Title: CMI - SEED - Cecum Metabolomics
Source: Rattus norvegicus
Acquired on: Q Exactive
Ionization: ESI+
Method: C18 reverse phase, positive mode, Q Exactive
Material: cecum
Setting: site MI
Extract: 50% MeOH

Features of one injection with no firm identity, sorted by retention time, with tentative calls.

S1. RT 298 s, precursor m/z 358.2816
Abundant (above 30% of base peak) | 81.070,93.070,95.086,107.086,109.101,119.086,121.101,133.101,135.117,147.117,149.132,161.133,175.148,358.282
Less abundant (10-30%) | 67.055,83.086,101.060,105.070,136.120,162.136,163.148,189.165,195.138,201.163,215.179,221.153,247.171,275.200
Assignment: Tentatively ChenoDeoxyCholic acid, CC(CCC(=O)O)C1CCC2C3C(O)CC4CC(O)CCC4(C)C3CCC12C or a related isomer (C24H40O4, [M+H-2H2O]+). Class: Steroids and steroid derivatives. What was isolated is the M+1 isotope of that ion. (p = 0.64)

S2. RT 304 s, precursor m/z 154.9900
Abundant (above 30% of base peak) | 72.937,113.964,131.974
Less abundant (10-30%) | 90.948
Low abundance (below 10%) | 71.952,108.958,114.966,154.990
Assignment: Likely inorganic or metal-containing ion. (p = 0.80)

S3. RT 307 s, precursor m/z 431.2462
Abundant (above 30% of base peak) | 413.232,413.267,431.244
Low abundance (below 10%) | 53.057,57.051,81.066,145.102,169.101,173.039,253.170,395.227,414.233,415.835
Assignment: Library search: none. Formula: undetermined. Mass differences fit 2 H2O to 395.227. Small ions: 169.101 C13H13+, 145.102 C11H13+.

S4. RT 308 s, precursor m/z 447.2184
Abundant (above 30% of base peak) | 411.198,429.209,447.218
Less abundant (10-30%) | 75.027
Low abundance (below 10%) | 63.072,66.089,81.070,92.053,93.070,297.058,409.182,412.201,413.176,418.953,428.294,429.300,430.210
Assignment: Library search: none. Formula candidates: C25H35O5S+, score 0.43. Mass differences fit H2O to 429.209, 2 H2O to 411.198. Small ions: 81.070 C6H9+.

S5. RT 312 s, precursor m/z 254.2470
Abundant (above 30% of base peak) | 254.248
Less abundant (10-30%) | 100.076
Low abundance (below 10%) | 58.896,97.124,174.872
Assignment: Best ion formula, uncertain: C16H32NO+. (p = 0.90).
Peak formulas, by exact mass: 100.076 C5H10NO+ (C11H22 lost); 254.248 C16H32NO+ (precursor)

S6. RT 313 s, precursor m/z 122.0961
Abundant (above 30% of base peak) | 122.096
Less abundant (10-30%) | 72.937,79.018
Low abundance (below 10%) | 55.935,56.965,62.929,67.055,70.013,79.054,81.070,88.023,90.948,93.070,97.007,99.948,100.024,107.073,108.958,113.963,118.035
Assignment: Best ion formula, uncertain: C8H12N+.

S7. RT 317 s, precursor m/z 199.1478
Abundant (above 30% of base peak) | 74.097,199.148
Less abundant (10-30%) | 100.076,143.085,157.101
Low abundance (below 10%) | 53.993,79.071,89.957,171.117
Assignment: Best ion formula, uncertain: C15H19+.

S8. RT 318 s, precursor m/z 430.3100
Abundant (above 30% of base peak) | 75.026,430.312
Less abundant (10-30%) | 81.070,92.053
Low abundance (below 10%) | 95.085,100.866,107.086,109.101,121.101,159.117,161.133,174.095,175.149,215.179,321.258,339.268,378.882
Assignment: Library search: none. Formula: undetermined. Small ions: 161.133 C12H17+, 121.101 C9H13+, 109.101 C8H13+, 107.086 C8H11+, 95.085 C7H11+, 81.070 C6H9+.

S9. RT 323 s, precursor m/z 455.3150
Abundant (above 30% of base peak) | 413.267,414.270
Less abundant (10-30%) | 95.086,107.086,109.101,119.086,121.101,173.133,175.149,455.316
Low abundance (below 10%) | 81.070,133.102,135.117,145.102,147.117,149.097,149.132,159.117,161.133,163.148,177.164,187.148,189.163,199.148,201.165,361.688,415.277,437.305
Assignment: Composition C29H43O4+; not identified further. This scan alone may not settle the call. (p = 0.98).
Peak formulas, by exact mass: 81.070 C6H9+; 95.086 C7H11+; 107.086 C8H11+; 109.101 C8H13+; 119.086 C9H11+; 121.101 C9H13+; 133.102 C10H13+; 135.117 C10H15+; 145.102 C11H13+; 147.117 C11H15+; 149.132 C11H17+; 159.117 C12H15+; 161.133 C12H17+; 163.148 C12H19+; 173.133 C13H17+; 175.149 C13H19+; 177.164 C13H21+; 187.148 C14H19+; 189.163 C14H21+; 199.148 C15H19+; 413.267 C26H37O4+ (C3H6 lost); 437.305 C29H41O3+ (H2O lost); 455.316 C29H43O4+ (precursor)

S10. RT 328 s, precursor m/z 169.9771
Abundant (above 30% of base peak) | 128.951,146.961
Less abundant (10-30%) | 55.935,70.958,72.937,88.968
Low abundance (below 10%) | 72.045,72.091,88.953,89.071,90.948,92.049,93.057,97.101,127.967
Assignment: Likely inorganic or metal-containing ion. (p = 0.80)

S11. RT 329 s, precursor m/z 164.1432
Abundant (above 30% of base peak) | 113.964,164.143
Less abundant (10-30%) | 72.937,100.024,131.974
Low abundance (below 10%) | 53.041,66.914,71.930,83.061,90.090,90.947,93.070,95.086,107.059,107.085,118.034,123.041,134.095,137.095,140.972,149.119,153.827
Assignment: Likely inorganic or metal-containing ion. This scan alone may not settle the call. (p = 0.78)

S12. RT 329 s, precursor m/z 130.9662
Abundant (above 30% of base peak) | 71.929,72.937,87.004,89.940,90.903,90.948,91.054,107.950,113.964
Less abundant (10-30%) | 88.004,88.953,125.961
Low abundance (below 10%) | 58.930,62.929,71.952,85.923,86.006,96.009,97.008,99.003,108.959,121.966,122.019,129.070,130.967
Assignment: Likely inorganic or metal-containing ion. (p = 0.80)

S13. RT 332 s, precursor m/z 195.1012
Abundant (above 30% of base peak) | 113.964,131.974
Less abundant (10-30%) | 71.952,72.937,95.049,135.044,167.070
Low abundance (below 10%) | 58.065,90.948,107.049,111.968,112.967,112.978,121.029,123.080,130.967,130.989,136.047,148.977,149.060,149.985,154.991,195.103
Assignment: Ion C11H15O3+, likely [M+H]+ of C11H14O3; structure open. Some main peaks are unassigned, so the spectrum may be mixed.

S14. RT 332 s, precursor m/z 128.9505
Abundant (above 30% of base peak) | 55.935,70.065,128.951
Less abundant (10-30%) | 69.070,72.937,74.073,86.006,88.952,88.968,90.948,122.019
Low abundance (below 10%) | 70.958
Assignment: Probably not a sample metabolite as such: iron adduct ion, FeC2H3NO2+. This scan alone may not settle the call. (p = 0.95)

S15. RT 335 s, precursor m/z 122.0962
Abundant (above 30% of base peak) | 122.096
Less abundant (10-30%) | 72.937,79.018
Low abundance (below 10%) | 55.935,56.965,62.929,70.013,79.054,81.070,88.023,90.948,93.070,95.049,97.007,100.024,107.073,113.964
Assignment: Composition C8H12N+; not identified further. This scan alone may not settle the call.

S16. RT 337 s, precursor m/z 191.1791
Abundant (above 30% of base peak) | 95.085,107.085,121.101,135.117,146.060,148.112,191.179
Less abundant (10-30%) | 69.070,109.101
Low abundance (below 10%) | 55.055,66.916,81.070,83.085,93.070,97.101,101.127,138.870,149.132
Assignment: Composition C14H23+; not identified further. (p = 1.00).
Peak formulas, by exact mass: 55.055 C4H7+ (C10H16 lost); 69.070 C5H9+ (C9H14 lost); 81.070 C6H9+ (C8H14 lost); 83.085 C6H11+ (C8H12 lost); 93.070 C7H9+ (C7H14 lost); 95.085 C7H11+ (C7H12 lost); 97.101 C7H13+ (C7H10 lost); 107.085 C8H11+ (C6H12 lost); 109.101 C8H13+ (C6H10 lost); 121.101 C9H13+ (C5H10 lost); 135.117 C10H15+ (C4H8 lost); 149.132 C11H17+ (C3H6 lost); 191.179 C14H23+ (precursor)

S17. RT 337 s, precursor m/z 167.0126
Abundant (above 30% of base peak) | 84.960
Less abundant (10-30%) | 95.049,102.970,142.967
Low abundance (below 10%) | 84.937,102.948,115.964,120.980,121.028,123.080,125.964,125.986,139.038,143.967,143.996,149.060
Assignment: Likely inorganic or metal-containing ion. (p = 0.80)

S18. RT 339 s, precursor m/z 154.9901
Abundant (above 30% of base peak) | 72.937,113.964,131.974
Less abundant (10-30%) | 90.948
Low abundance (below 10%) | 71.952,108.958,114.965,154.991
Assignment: Likely inorganic or metal-containing ion. (p = 0.80)

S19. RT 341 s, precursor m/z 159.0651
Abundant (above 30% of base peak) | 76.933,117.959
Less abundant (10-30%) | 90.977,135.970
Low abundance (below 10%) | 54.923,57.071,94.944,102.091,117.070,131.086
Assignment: Likely inorganic or metal-containing ion. This scan alone may not settle the call. (p = 0.78)
